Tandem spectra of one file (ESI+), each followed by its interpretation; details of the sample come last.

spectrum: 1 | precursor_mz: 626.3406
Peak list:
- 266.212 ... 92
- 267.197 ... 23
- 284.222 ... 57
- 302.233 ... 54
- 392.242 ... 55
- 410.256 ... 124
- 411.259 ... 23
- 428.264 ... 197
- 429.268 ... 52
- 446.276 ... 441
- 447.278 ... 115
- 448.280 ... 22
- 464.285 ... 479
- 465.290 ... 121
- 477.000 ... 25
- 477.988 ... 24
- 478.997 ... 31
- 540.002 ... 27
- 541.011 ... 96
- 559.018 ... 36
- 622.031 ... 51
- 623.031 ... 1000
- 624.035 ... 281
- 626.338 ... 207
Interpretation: Losses from the precursor: C6H10O5 to 464.285, C6H12O6 to 446.276. No formula scored well. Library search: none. Observed at 3.8 min.

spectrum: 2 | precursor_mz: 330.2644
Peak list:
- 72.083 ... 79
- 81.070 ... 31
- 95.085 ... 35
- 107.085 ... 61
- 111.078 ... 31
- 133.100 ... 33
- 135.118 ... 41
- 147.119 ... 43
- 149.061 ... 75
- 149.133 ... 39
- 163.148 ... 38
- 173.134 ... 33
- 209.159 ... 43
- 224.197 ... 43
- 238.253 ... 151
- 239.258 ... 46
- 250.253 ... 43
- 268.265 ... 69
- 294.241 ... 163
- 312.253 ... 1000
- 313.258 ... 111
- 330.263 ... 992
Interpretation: C18H36NO4+; most likely C18H35NO4 as [M+H]+. No structure assigned. Observed at 4.2 min.
Peak assignments: m/z 107.085 C8H11+ | m/z 238.253 C16H32N+ (loss of C2H4O4) | m/z 250.253 C17H32N+ (loss of CH4O4) | m/z 312.253 C18H34NO3+ (loss of H2O) | m/z 330.263 C18H36NO4+ (precursor)

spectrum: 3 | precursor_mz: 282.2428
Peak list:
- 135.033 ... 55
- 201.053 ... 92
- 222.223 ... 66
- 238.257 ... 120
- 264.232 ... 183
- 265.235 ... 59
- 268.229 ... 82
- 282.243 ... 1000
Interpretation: Composition C17H32NO2+; not identified further. Observed at 4.6 min.

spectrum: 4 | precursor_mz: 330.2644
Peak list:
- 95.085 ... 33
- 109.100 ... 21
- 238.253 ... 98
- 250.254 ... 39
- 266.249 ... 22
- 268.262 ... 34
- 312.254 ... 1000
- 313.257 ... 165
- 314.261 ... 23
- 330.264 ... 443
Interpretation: C18H36NO4+; most likely C18H35NO4 as [M+H]+. No structure assigned. Observed at 4.3 min.
Peak assignments: m/z 238.253 C16H32N+ (loss of C2H4O4) | m/z 312.254 C18H34NO3+ (loss of H2O) | m/z 330.264 C18H36NO4+ (precursor)

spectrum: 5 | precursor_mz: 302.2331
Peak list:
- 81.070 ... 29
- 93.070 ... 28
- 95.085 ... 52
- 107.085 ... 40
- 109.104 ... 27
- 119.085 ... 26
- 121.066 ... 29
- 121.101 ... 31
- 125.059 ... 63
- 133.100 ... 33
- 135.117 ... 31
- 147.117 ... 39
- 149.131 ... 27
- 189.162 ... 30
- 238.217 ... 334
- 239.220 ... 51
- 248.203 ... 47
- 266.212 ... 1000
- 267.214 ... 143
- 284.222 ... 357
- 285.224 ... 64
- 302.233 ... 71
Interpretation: Tentative composition C16H32NO4+. This spectrum alone may not be enough to confirm it. Observed at 4.2 min.
Peak assignments: m/z 95.085 C7H11+ | m/z 107.085 C8H11+ | m/z 125.059 C7H9O2+ | m/z 238.217 C15H28NO+ (loss of CH2O2 + H2O) | m/z 266.212 C16H28NO2+ (loss of 2 H2O) | m/z 284.222 C16H30NO3+ (loss of H2O) | m/z 302.233 C16H32NO4+ (precursor)

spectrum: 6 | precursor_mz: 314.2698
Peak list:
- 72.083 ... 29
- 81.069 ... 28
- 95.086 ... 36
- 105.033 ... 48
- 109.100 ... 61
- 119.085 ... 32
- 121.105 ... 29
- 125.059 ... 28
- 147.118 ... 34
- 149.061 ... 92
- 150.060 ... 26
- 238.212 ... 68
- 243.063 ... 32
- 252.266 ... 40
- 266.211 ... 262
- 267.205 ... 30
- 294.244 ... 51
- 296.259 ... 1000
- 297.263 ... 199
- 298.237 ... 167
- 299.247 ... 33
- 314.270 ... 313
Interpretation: C18H36NO3+; most likely C18H35NO3 as [M+H]+. No structure assigned. Observed at 4.6 min.
Peak assignments: m/z 105.033 C7H5O+ | m/z 266.211 C16H28NO2+ (loss of C2H8O) | m/z 296.259 C18H34NO2+ (loss of H2O) | m/z 298.237 C17H32NO3+ (loss of CH4) | m/z 314.270 C18H36NO3+ (precursor)

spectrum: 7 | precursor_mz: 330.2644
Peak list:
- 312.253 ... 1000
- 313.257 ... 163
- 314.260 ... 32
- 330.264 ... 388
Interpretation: C18H36NO4+; most likely C18H35NO4 as [M+H]+. No structure assigned. Observed at 4.2 min.
Peak assignments: m/z 312.253 C18H34NO3+ (loss of H2O) | m/z 330.264 C18H36NO4+ (precursor)

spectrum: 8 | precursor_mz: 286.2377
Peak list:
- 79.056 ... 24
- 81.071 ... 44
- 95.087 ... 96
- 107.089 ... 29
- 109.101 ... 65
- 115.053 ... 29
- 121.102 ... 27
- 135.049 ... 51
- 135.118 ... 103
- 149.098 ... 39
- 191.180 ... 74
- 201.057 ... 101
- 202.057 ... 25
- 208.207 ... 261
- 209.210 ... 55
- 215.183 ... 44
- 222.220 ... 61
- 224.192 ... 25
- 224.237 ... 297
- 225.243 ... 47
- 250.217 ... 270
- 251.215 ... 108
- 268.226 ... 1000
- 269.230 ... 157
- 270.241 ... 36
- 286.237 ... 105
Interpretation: Tentative composition C16H32NO3+. Another ion of the same compound would help confirm this. Observed at 4.5 min.
Peak assignments: m/z 109.101 C8H13+ | m/z 191.180 C14H23+ (loss of C2H9NO3) | m/z 224.237 C15H30N+ (loss of CH2O3) | m/z 250.217 C16H28NO+ (loss of 2 H2O) | m/z 268.226 C16H30NO2+ (loss of H2O) | m/z 286.237 C16H32NO3+ (precursor)

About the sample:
Source given for the study: food metagenome
Acquired on: maXis
Run details: extract: ethanol-water (19:1); setting: solid material, frozen; method: C18 reverse phase UHPLC, ESI positive, Bruker maXis impact HD; food category: food_source_plant; material: mangosteen
Title: GFOP - Food - Beverage - Data set 1
